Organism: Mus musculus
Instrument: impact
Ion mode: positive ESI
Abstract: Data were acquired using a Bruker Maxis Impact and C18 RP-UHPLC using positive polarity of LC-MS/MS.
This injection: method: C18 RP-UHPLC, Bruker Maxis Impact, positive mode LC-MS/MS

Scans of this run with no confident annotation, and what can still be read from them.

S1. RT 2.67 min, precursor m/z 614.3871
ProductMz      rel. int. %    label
84.0810        11             C5H10N+
86.0966        6              C5H12N+
129.1023       27             C6H13N2O+
136.0754       8              C8H10NO+
141.1018       8              C7H13N2O+
155.1175       11             C8H15N2O+
157.0984       10
169.0943       7
171.1117       16
185.0931       13             C8H13N2O3+
187.1088       8              C8H15N2O3+
197.1623       11
201.1193       7
214.1918       7              C11H24N3O+
215.1397       65             C10H19N2O3+
216.1400       12
226.1198       11             C12H18O4+•
228.1328       6
229.1544       9              C11H21N2O3+
230.1059       8              C13H14N2O2+•
242.1490       9              C9H18N6O2+•
242.1872       9              C12H24N3O2+
244.1290       7              C10H18N3O4+
272.1602       18             C12H22N3O4+
273.1630       8
285.2270       10
295.0774       14             C7H13N5O8+•
302.1715       15
313.2230       15             C15H29N4O3+
345.1755       30
355.1945       9              C11H27N6O7+
372.2552       10
382.2442       23
400.2541       29             C18H34N5O5+
401.2545       7
614.3876       100            C28H52N7O8+ precursor
Best ion formula, uncertain: C28H52N7O8+. Confidence 0.69.

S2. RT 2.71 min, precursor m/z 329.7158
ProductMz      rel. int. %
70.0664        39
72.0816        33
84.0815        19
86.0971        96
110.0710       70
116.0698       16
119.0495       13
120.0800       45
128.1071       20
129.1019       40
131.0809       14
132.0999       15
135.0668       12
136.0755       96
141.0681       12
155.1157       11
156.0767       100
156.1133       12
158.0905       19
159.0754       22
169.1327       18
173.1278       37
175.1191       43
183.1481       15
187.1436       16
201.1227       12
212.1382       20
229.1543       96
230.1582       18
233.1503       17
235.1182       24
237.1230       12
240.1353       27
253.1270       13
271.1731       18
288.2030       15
Fragments with one fitting formula: 128.1071 C7H14NO+, 110.0710 C5H8N3+, 86.0971 C5H12N+, 84.0815 C5H10N+. No confident formula. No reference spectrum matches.

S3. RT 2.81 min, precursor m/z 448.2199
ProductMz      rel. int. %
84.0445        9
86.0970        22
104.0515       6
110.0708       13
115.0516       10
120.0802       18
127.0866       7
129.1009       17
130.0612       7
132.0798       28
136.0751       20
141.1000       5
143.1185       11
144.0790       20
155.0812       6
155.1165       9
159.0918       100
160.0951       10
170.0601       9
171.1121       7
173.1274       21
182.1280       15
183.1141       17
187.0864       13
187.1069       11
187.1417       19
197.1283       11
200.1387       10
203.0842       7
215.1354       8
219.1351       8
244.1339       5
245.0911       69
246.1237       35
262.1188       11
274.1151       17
Fragments with one fitting formula: 159.0918 C10H11N2+, 143.1185 C7H15N2O+, 127.0866 C6H11N2O+, 110.0708 C5H8N3+, 86.0970 C5H12N+, 84.0445 C4H6NO+. No confident formula. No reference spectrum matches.

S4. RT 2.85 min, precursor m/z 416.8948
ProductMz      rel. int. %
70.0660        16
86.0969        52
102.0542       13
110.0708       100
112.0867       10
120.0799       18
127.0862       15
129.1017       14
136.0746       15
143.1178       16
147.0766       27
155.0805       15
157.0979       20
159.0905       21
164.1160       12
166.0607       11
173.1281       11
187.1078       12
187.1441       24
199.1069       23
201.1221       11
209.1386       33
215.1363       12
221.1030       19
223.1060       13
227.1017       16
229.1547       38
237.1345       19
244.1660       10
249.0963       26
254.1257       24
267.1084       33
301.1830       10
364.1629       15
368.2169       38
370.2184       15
Fragments with one fitting formula: 147.0766 C5H11N2O3+, 143.1178 C7H15N2O+, 112.0867 C5H10N3+, 110.0708 C5H8N3+, 86.0969 C5H12N+. No confident formula. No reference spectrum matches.

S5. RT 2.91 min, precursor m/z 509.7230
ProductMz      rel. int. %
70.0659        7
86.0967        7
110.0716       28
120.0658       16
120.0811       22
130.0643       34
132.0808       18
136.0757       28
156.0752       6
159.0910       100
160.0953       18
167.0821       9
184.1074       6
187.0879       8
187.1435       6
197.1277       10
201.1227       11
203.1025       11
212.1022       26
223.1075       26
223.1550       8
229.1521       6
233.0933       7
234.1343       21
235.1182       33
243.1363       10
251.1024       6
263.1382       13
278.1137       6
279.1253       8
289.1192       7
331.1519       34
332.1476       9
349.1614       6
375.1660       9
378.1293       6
Fragments with one fitting formula: 167.0821 C8H11N2O2+, 136.0757 C8H10NO+, 132.0808 C9H10N+, 110.0716 C5H8N3+, 86.0967 C5H12N+, 70.0659 C4H8N+. No confident formula. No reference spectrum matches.

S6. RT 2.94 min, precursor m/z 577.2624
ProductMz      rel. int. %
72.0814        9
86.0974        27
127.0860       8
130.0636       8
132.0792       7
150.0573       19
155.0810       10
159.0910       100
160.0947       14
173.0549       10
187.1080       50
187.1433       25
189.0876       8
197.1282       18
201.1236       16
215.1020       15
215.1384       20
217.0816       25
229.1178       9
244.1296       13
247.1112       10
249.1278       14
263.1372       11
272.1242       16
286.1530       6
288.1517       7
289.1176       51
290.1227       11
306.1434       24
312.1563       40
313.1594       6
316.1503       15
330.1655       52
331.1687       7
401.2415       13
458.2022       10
Fragments with one fitting formula: 72.0814 C4H10N+. No confident formula. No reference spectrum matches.

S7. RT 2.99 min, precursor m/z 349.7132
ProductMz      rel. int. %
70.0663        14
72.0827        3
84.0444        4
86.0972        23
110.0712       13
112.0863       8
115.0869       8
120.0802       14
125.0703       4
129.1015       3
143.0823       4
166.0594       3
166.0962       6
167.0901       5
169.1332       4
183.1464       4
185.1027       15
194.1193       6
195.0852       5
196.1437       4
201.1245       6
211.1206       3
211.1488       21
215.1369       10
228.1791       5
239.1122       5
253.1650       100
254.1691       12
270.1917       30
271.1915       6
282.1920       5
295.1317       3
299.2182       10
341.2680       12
Fragments with one fitting formula: 115.0869 C5H11N2O+, 112.0863 C5H10N3+, 110.0712 C5H8N3+, 86.0972 C5H12N+. No confident formula. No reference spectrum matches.

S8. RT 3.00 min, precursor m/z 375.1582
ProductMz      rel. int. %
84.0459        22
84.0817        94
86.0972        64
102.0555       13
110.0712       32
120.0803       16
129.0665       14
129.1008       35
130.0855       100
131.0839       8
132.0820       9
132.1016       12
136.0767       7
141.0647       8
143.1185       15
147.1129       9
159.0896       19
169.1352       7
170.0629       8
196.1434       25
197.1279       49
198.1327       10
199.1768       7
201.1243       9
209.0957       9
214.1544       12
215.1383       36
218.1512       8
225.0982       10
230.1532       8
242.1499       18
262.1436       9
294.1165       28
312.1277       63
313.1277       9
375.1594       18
Fragments with one fitting formula: 147.1129 C6H15N2O2+, 143.1185 C7H15N2O+, 110.0712 C5H8N3+, 102.0555 C4H8NO2+, 86.0972 C5H12N+. No confident formula. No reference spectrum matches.

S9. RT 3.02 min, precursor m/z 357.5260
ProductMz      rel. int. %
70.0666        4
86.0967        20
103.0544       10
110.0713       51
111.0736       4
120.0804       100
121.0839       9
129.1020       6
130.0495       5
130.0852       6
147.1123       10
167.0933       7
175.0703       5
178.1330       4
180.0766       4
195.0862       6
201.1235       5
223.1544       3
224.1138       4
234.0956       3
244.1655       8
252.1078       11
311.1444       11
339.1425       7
Fragments with one fitting formula: 147.1123 C6H15N2O2+, 110.0713 C5H8N3+, 103.0544 C8H7+, 86.0967 C5H12N+. No confident formula. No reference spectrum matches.

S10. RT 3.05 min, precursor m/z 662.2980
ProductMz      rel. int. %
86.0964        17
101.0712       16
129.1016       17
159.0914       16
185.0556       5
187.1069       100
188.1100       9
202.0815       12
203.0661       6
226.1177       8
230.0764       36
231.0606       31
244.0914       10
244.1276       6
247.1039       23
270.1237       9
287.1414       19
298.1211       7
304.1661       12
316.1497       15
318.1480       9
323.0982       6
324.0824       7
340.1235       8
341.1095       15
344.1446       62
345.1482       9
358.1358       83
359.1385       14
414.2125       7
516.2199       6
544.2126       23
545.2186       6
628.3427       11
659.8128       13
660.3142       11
Fragments with one fitting formula: 159.0914 C10H11N2+, 101.0712 C4H9N2O+, 86.0964 C5H12N+. No confident formula. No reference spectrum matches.

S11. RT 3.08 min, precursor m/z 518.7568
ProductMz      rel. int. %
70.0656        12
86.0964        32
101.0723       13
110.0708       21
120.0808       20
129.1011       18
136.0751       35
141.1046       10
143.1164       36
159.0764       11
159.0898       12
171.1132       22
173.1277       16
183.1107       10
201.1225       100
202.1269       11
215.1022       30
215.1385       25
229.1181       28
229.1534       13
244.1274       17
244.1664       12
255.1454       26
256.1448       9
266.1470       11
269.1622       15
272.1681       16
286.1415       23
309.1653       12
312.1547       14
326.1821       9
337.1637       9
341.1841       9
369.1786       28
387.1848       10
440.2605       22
Fragments with one fitting formula: 171.1132 C8H15N2O2+, 159.0764 C6H11N2O3+, 110.0708 C5H8N3+, 86.0964 C5H12N+, 70.0656 C4H8N+. No confident formula. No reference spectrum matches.

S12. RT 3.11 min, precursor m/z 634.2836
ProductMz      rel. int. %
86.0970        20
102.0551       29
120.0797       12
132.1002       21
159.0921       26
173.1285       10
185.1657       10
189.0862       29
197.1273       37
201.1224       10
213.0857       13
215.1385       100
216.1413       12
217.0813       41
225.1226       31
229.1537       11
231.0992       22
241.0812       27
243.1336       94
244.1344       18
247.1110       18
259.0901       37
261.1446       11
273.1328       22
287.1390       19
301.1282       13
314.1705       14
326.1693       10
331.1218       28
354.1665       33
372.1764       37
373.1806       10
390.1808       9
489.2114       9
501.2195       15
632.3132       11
Fragments with one fitting formula: 173.1285 C8H17N2O2+, 159.0921 C10H11N2+, 102.0551 C4H8NO2+, 86.0970 C5H12N+. No confident formula. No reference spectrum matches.

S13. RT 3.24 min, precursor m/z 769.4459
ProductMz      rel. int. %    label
159.1124       4
171.1120       10
183.1484       11
197.1273       3
203.1019       100            C8H15N2O4+
204.1049       10
211.1439       15             C11H19N2O2+
240.1337       27             C11H18N3O3+
241.1376       4
258.1440       20
268.1656       3
310.2119       4              C16H28N3O3+
311.2072       6
316.1859       4
329.2179       8              C15H29N4O4+
337.1868       3
339.2023       19
340.2056       4
355.1974       5
357.2125       12
381.2514       3
413.2397       63
414.2423       14
425.2752       4
436.2554       7
450.2716       4
454.2657       7
468.2804       4
549.3396       9
567.3505       11
568.3525       4
769.4455       21             C35H61N8O11+ precursor
Best ion formula, uncertain: C35H61N8O11+. Confidence 0.69.

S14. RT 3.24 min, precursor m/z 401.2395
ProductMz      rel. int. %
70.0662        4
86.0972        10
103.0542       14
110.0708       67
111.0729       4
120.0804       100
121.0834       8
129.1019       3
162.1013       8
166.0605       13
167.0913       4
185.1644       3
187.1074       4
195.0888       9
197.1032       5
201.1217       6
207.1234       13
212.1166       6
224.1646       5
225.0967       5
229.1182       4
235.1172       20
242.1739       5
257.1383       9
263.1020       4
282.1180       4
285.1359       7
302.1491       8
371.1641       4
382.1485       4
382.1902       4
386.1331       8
Fragments with one fitting formula: 166.0605 C7H8N3O2+, 110.0708 C5H8N3+, 103.0542 C8H7+, 86.0972 C5H12N+. No confident formula. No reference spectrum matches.

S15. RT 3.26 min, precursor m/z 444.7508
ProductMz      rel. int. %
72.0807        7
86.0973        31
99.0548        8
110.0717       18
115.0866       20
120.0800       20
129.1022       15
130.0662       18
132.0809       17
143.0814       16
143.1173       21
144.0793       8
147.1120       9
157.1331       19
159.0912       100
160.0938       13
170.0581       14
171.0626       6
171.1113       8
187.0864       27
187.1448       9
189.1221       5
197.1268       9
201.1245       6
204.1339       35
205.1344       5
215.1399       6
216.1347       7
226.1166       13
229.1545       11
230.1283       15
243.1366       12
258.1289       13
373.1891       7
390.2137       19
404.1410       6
Fragments with one fitting formula: 159.0912 C10H11N2+, 143.0814 C6H11N2O2+, 132.0809 C9H10N+, 129.1022 C6H13N2O+, 115.0866 C5H11N2O+, 99.0548 C4H7N2O+, 72.0807 C4H10N+. No confident formula. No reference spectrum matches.

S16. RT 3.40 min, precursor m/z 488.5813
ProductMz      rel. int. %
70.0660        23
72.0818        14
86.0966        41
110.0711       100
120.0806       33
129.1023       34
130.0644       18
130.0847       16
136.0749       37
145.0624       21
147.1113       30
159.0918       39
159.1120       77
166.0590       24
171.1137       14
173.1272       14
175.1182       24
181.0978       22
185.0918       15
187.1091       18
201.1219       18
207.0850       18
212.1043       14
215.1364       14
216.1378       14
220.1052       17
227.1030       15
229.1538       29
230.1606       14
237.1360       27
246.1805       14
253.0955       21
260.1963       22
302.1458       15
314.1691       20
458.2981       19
Fragments with one fitting formula: 159.0918 C10H11N2+, 129.1023 C6H13N2O+, 110.0711 C5H8N3+, 86.0966 C5H12N+. No confident formula. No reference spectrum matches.
